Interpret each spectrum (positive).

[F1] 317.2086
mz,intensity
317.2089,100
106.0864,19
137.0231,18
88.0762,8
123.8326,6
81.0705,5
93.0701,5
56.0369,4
Low-mass fragments fit 106.0864 C4H12NO2+, 93.0701 C7H9+, 88.0762 C4H10NO+. No confident formula. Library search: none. Retention time: 5.9 min.

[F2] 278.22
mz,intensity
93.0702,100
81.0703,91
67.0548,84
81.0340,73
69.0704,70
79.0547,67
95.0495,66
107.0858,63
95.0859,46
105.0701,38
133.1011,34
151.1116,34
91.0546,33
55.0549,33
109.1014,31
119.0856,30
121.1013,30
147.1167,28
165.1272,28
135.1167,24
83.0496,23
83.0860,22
Ion formula probably C18H29O2+. The selected precursor is its M+1 isotope peak. Confidence 0.57. Retention time: 5.9 min.

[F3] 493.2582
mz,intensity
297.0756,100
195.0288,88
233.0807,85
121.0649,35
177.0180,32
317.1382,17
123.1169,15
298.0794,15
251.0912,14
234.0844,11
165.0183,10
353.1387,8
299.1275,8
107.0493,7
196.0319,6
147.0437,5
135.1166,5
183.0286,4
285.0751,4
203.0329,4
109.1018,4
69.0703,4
Low-mass fragments fit 123.1169 C9H15+, 121.0649 C8H9O+, 107.0493 C7H7O+. No confident formula. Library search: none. Retention time: 6.0 min.

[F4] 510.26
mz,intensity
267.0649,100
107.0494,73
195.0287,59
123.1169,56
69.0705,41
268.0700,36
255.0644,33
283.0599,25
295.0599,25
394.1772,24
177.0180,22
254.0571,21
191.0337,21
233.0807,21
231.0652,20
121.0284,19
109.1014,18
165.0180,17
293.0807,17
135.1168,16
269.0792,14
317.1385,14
Low-mass fragments fit 165.0180 C8H5O4+, 135.1168 C10H15+, 123.1169 C9H15+, 109.1014 C8H13+, 107.0494 C7H7O+, 69.0705 C5H9+. No confident formula. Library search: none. Retention time: 6.0 min.

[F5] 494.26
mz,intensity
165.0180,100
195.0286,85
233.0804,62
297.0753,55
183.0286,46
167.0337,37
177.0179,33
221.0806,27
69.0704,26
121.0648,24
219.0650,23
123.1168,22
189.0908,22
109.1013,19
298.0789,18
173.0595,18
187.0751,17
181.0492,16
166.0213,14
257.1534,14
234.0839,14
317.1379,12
Low-mass fragments fit 123.1168 C9H15+, 121.0648 C8H9O+, 109.1013 C8H13+, 69.0704 C5H9+. No confident formula. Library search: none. Retention time: 6.0 min.

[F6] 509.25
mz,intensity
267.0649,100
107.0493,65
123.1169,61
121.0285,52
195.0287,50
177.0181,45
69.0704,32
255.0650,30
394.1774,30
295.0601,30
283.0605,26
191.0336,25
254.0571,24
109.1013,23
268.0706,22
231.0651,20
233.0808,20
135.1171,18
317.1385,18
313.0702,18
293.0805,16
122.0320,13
Low-mass fragments fit 135.1171 C10H15+, 123.1169 C9H15+, 109.1013 C8H13+, 107.0493 C7H7O+, 69.0704 C5H9+. No confident formula. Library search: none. Retention time: 6.0 min.

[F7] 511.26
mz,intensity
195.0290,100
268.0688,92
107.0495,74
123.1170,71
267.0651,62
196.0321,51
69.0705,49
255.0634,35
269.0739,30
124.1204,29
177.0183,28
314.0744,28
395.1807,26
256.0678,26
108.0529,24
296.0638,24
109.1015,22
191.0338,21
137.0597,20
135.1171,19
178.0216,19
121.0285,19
Ion formula probably C30H37O7+. The selected precursor is its M+2 isotope peak. Confidence 0.72. Retention time: 6.0 min.

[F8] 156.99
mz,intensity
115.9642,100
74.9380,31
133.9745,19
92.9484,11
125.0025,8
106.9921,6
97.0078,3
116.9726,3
Reads as inorganic or metal-containing ion. Confidence 0.80. Retention time: 6.0 min.

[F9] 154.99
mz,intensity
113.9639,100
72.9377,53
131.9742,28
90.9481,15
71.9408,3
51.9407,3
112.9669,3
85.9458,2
Reads as inorganic or metal-containing ion. Confidence 0.80. Retention time: 6.0 min.

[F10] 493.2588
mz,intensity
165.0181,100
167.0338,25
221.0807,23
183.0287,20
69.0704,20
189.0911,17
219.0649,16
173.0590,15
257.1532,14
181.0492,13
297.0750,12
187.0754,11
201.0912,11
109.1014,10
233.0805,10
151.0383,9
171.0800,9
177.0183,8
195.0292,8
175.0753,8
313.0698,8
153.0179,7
Low-mass fragments fit 165.0181 C8H5O4+, 109.1014 C8H13+, 69.0704 C5H9+. No confident formula. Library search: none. Retention time: 6.0 min.

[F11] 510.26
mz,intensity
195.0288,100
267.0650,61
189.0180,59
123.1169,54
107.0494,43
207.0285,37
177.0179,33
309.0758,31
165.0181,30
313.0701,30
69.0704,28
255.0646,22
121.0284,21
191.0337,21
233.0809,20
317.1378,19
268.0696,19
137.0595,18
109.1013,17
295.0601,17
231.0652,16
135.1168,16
Low-mass fragments fit 135.1168 C10H15+, 123.1169 C9H15+, 109.1013 C8H13+, 107.0494 C7H7O+, 69.0704 C5H9+. No confident formula. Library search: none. Retention time: 6.0 min.

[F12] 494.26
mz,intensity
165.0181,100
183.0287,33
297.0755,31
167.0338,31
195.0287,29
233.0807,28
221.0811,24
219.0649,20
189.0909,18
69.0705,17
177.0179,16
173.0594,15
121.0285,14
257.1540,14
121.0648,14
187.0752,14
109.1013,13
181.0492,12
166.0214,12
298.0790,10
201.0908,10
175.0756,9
Low-mass fragments fit 165.0181 C8H5O4+, 121.0648 C8H9O+, 109.1013 C8H13+, 69.0705 C5H9+. No confident formula. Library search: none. Retention time: 6.0 min.

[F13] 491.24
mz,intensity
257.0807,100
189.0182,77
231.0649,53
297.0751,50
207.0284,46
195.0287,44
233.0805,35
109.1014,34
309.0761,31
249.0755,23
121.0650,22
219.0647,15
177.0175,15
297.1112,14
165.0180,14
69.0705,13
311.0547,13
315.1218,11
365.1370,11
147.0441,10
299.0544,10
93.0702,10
Low-mass fragments fit 165.0180 C8H5O4+, 121.0650 C8H9O+, 109.1014 C8H13+, 93.0702 C7H9+, 69.0705 C5H9+. No confident formula. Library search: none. Retention time: 6.0 min.

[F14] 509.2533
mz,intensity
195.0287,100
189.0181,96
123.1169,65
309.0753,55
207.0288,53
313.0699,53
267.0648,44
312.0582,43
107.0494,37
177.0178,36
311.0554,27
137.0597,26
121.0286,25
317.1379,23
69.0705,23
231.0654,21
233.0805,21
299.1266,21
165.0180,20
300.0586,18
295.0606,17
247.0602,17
Low-mass fragments fit 165.0180 C8H5O4+, 123.1169 C9H15+, 107.0494 C7H7O+, 69.0705 C5H9+. No confident formula. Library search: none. Retention time: 6.0 min.

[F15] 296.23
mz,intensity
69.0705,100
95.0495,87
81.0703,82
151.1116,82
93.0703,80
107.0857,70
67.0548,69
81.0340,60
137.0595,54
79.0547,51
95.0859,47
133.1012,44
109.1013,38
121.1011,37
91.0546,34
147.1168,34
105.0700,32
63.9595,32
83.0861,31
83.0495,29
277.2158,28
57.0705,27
Ion formula C18H31O3+; adduct and structure open. The selected precursor is its M+1 isotope peak. Confidence 0.93. Retention time: 6.1 min.

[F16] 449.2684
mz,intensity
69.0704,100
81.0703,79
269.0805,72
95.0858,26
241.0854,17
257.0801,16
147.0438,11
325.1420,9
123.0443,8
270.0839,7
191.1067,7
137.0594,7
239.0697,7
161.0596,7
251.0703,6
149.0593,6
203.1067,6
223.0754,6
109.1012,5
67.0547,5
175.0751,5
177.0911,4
Low-mass fragments fit 123.0443 C7H7O2+, 95.0858 C7H11+, 81.0703 C6H9+, 69.0704 C5H9+. No confident formula. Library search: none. Retention time: 6.1 min.

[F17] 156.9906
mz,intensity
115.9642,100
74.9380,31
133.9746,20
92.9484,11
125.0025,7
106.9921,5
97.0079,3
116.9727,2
Reads as inorganic or metal-containing ion. Confidence 0.80. Retention time: 6.1 min.

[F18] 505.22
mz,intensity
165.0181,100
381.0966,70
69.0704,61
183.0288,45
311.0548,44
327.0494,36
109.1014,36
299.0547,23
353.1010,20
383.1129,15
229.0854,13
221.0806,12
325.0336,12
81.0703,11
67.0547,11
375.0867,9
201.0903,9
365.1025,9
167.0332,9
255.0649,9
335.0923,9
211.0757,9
Low-mass fragments fit 109.1014 C8H13+, 81.0703 C6H9+, 69.0704 C5H9+, 67.0547 C5H7+. No confident formula. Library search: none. Retention time: 6.1 min.

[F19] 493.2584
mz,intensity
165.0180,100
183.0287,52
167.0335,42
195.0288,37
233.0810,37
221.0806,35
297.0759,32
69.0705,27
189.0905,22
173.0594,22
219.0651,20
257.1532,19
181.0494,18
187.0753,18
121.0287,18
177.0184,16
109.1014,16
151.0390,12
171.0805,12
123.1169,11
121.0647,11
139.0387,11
Low-mass fragments fit 165.0180 C8H5O4+, 139.0387 C7H7O3+, 123.1169 C9H15+, 121.0647 C8H9O+, 109.1014 C8H13+, 69.0705 C5H9+. No confident formula. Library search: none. Retention time: 6.1 min.

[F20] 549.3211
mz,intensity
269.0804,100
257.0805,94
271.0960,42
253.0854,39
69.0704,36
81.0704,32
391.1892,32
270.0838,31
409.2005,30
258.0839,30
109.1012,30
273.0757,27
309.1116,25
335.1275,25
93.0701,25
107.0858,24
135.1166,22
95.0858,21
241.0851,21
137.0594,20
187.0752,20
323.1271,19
Low-mass fragments fit 135.1166 C10H15+, 109.1012 C8H13+, 107.0858 C8H11+, 95.0858 C7H11+, 93.0701 C7H9+, 81.0704 C6H9+, 69.0704 C5H9+. No confident formula. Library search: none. Retention time: 6.1 min.

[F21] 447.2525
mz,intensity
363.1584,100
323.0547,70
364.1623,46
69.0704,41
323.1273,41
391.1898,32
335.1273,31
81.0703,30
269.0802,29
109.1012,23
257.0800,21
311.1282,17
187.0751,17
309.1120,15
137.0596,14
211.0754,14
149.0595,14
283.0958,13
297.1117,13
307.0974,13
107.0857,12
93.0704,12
Low-mass fragments fit 109.1012 C8H13+, 107.0857 C8H11+, 93.0704 C7H9+, 81.0703 C6H9+, 69.0704 C5H9+. No confident formula. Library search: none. Retention time: 6.1 min.

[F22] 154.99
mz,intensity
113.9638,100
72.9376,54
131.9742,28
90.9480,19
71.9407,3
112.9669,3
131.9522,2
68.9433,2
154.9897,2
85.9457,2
Reads as inorganic or metal-containing ion. Confidence 0.80. Retention time: 6.1 min.

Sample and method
Species: Euphorbiaceae
Mass spectrometer: Q-Exactive Plus
Preparation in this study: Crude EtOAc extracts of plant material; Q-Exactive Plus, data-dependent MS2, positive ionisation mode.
Extract: ethyl acetate
Material: plant crude extract
Method: Q-Exactive Plus, ddMS2, positive mode
Setting: New Caledonia
Data set: New Caledonian Euphorbiaceae part1
Keywords: euphorbiaceae, new-caledonia
